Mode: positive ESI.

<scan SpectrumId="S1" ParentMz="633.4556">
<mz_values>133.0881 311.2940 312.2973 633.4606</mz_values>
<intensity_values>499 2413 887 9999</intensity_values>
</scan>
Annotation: Tentative composition C34H65O10+. A better scan would help confirm this. Confidence 0.74. RT = 478 s.
Structure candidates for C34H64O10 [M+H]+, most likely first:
  CCCCCCCCCCCCCCCCCC(=O)OCCOCCOCCOCCOCCOC(=O)CCCCC(=O)O (0.21)
  none of these (0.79)
Annotated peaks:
  m/z 311.2940 C20H39O2+
  m/z 633.4606 precursor

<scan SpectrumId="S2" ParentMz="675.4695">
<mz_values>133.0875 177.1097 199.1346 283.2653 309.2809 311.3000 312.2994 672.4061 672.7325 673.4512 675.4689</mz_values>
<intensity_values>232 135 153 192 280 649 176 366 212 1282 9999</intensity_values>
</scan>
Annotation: Tentative composition C34H68NaO11+. This ion alone may not settle the call. RT = 501 s

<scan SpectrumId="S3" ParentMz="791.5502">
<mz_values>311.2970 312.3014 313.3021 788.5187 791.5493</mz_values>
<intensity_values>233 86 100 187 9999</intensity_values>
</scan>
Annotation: Composition C40H80NaO13+; not identified further. This ion alone may not settle the call. RT = 534 s

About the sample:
Source: Leptospira
MS platform: maXis
Study design: Three Leptospira strains were grown in two media, a minimal medium and a medium with vitamin B12, to compare their metabolite profiles. Blanks and standard mixes were run alongside the cultures.
Method: C18 LC-MS/MS positive mode, maXis
Medium: minimal medium
Strain: Paris
Project: Leptospira-media-test
Tags: Leptospira media
MassIVE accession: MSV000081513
